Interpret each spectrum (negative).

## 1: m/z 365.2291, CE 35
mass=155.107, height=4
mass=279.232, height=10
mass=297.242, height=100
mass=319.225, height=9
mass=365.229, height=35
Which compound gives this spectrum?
Unknown. Elutes at 122 s.

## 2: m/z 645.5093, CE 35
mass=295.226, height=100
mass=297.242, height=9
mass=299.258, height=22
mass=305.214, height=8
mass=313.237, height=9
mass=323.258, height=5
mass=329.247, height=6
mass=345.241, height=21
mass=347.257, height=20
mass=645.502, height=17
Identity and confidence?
Ranked ion formulas (unconfirmed): C40H69O6- 0.70. The first would be C40H70O6 as [M-H]-. If C40H69O6-: main product ions: 347.257 C22H35O3-, 345.241 C22H33O3-, 329.247 C22H33O2-, 323.258 C20H35O3-, 313.237 C18H33O4-, 305.214 C19H29O3-, 299.258 C18H35O3-, 297.242 C18H33O3-, 295.226 C18H31O3-. Elutes at 123 s.

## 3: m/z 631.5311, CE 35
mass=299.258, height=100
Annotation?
Ranked ion formulas (unconfirmed): C40H71O5- 0.85. Elutes at 123 s.

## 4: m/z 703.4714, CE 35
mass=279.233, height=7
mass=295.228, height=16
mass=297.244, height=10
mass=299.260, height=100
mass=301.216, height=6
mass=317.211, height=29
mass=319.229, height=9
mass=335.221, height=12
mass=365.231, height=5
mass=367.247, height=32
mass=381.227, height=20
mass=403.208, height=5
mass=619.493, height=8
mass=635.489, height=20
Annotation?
Ranked ion formulas (unconfirmed): C41H67O9- 0.18. Elutes at 124 s.

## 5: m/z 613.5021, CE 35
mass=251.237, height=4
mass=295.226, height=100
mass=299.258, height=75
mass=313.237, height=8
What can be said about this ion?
Ion formula probably C36H69O7-. Another ion of the same compound would help confirm this. Elutes at 124 s.
Fragment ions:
  251.237: C17H31O-
  295.226: C18H31O3-
  299.258: C18H35O3-
  313.237: C18H33O4-

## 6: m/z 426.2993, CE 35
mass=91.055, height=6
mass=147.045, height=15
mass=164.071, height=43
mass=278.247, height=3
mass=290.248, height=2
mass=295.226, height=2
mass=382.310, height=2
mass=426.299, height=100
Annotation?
Tentatively the lipid FA 18:2 amide of phenylalanine (C27H41NO3, [M-H]-). Elutes at 124 s.
Fragment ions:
  91.055: C7H7-
  147.045: C9H7O2-
  164.071: C9H10NO2-
  278.247: C18H32NO-
  290.248: C19H32NO-
  295.226: C18H31O3-
  382.310: C26H40NO- loss of CO2
  426.299: C27H40NO3- (precursor)

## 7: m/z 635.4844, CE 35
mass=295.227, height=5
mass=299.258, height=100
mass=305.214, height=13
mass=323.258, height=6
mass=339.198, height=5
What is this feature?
Ranked ion formulas (unconfirmed): C33H67N2O9- 0.31. Elutes at 125 s.

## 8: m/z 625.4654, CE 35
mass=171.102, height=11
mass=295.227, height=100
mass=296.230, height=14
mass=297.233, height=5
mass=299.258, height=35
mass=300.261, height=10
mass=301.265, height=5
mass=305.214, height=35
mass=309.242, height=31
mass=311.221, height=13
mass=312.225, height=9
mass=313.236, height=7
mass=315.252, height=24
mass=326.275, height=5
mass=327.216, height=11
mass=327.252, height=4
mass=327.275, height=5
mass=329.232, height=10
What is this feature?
Likely formula C36H66O8 ([M-H]-, ion C36H65O8-). A better scan would help confirm this. Elutes at 125 s.
Fragment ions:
  171.102: C9H15O3-
  295.227: C18H31O3-
  299.258: C18H35O3-
  309.242: C19H33O3-
  311.221: C18H31O4-
  313.236: C18H33O4-
  315.252: C18H35O4-
  327.216: C18H31O5-
  327.252: C19H35O4-
  329.232: C18H33O5-

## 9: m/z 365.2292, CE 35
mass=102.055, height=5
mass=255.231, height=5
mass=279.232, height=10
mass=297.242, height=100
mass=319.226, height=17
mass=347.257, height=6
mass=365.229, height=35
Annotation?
Precursor loses CH2O2 to 319.226. Elutes at 125 s.

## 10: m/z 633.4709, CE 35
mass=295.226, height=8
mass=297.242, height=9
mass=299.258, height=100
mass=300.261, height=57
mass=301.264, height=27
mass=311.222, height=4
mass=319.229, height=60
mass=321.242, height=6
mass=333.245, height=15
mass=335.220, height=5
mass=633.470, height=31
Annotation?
Unassigned. Elutes at 126 s.

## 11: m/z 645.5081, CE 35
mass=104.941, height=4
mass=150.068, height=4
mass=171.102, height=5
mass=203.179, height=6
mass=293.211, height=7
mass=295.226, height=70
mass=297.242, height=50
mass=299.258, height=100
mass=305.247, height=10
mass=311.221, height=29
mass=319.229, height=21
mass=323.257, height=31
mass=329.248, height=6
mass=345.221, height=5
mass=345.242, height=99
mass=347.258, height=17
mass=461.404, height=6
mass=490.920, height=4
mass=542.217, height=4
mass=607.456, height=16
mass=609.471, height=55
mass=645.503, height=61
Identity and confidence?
Ranked ion formulas (unconfirmed): C40H69O6- 0.76. The first would be C40H70O6 as [M-H]-. If C40H69O6-: main product ions: 347.258 C22H35O3-, 345.242 C22H33O3-, 345.221 C25H29O-, 329.248 C22H33O2-, 323.257 C20H35O3-, 319.229 C20H31O3-, 311.221 C18H31O4-, 305.247 C20H33O2-, 299.258 C18H35O3-, 297.242 C18H33O3-, 295.226 C18H31O3-, 293.211 C18H29O3-, 203.179 C15H23-, 171.102 C9H15O3-. Elutes at 126 s.

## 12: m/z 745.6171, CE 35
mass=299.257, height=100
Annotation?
Ranked ion formulas (unconfirmed): C50H81O4- 0.22. Elutes at 128 s.

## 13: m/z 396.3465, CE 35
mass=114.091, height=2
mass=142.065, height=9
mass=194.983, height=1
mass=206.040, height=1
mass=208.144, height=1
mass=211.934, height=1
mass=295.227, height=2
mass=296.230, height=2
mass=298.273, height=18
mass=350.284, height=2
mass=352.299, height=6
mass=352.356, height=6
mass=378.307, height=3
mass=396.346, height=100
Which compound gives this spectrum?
Likely formula C24H47NO3 ([M-H]-, ion C24H46NO3-). Class: Fatty Acyls. Elutes at 128 s.
Structure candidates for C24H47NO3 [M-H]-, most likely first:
  CCCCCC(=O)NCCCCCCCCCCCCCCCCCC(=O)O (in silico) 0.10
  none of these 0.90
Fragment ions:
  114.091: C6H12NO-
  295.227: C18H31O3-
  298.273: C18H36NO2- loss of C6H10O
  352.356: C23H46NO- loss of CO2
  396.346: C24H46NO3- (precursor)

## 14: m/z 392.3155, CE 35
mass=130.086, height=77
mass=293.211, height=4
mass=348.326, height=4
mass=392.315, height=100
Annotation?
Likely the lipid FA 18:2 amide of leucine (C24H43NO3, [M-H]-). Elutes at 128 s.
Fragment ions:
  130.086: C6H12NO2-
  293.211: C18H29O3- loss of C6H13N
  348.326: C23H42NO- loss of CO2
  392.315: C24H42NO3- (precursor)

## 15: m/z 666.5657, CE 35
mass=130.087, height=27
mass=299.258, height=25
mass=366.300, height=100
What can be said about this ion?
Ranked ion formulas (unconfirmed): C40H76NO6- 0.72. If C40H76NO6-: peaks explained: 366.300 C22H40NO3-, 299.258 C18H35O3-, 130.087 C6H12NO2-. Elutes at 130 s.

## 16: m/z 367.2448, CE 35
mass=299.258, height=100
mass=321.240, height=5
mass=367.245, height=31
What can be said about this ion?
Ranked ion formulas (unconfirmed): C21H35O5- 0.46. Elutes at 131 s.

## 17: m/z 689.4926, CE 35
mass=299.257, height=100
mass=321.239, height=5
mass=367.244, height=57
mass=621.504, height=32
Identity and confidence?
Ranked ion formulas (unconfirmed): C41H69O8- 0.26. Elutes at 131 s.

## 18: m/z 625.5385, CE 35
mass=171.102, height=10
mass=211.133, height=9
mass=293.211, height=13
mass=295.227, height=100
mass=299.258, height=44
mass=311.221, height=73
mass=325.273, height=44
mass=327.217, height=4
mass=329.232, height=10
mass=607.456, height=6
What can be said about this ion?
Ranked ion formulas (unconfirmed): C38H73O6- 0.69. If C38H73O6-: assigned ions: 329.232 C18H33O5-, 327.217 C18H31O5-, 325.273 C20H37O3-, 311.221 C18H31O4-, 299.258 C18H35O3-, 295.227 C18H31O3-, 293.211 C18H29O3-, 211.133 C12H19O3-, 171.102 C9H15O3-. The spectrum may be mixed. Elutes at 131 s.

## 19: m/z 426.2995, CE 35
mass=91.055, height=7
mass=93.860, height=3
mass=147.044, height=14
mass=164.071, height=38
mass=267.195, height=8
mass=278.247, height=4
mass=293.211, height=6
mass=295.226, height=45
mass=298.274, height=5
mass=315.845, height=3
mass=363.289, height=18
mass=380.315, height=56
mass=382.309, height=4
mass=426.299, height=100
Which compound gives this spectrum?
Composition C27H40NO3-; not identified further. Elutes at 131 s.
Fragment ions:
  91.055: C7H7-
  147.044: C9H7O2-
  164.071: C9H10NO2-
  267.195: C16H27O3-
  278.247: C18H32NO-
  293.211: C18H29O3-
  295.226: C18H31O3-
  382.309: C26H40NO- loss of CO2
  426.299: C27H40NO3- (precursor)

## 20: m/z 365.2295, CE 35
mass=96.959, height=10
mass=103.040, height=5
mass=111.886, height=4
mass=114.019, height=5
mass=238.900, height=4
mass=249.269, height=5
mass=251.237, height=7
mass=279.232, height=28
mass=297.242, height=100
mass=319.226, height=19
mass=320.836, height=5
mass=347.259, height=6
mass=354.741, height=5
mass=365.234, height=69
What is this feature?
Precursor loses CH2O2 to 319.226. Ranked ion formulas (unconfirmed): C21H33O5- 0.19. Elutes at 132 s.

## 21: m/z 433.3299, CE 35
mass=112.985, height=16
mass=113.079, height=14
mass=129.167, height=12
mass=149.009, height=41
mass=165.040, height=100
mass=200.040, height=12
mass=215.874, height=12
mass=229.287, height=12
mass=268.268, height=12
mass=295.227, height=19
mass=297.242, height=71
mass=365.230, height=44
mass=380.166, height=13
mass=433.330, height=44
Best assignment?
Ion formula probably C27H45O4-. A better scan would help confirm this. Some main peaks are unassigned, so the spectrum may be mixed. Elutes at 132 s.

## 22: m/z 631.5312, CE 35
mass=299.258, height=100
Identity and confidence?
Ranked ion formulas (unconfirmed): C40H71O5- 0.78. Elutes at 133 s.

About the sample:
Organism: Homo sapiens
Instrument: Obitrap ID-X Tribrid
Decomposition stage: Skeletonised
Material: tibial bone
Clinical group: deceased body donor
Method: HILIC, negative ESI, metabolomics
Time: 872 days post-mortem
Study: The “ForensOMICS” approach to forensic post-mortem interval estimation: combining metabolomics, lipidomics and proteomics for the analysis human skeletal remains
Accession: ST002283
